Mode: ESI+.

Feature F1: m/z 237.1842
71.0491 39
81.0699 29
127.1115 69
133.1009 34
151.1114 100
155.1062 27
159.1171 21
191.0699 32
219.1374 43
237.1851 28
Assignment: Ion C15H25O2+, likely [M+H]+ of C15H24O2; structure open. tR 553 s.
Assigned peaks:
  71.0491 C4H7O+
  81.0699 C6H9+
  127.1115 C8H15O+
  133.1009 C10H13+
  151.1114 C10H15O+ loss of C5H10O
  155.1062 C9H15O2+ loss of C6H10
  159.1171 C12H15+ loss of C3H10O2
  237.1851 C15H25O2+ precursor

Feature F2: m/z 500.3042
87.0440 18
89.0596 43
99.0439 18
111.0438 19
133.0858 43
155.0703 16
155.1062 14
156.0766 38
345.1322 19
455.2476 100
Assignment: Precursor loses C2H7N to 455.2476. Small ions: 156.0766 C6H10N3O2+, 155.1062 C9H15O2+, 155.0703 C8H11O3+, 133.0858 C6H13O3+, 111.0438 C6H7O2+, 99.0439 C5H7O2+, 89.0596 C4H9O2+, 87.0440 C4H7O2+. Often a marker: 133.0858 (polyethylene glycol unit), 89.0596 (polyethylene glycol unit); isomers are possible. tR 552 s.

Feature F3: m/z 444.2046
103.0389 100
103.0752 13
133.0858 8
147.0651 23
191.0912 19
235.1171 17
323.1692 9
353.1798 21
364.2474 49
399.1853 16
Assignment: Precursor loses SO3 to 364.2474. Small ions: 147.0651 C6H11O4+, 133.0858 C6H13O3+, 103.0752 C5H11O2+, 103.0389 C4H7O3+. tR 555 s.

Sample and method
Species: Homo sapiens
Material: meconium
Method: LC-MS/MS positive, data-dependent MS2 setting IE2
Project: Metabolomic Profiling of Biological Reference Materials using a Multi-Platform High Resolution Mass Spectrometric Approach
Tags: Metabolomics, Biofluid
MassIVE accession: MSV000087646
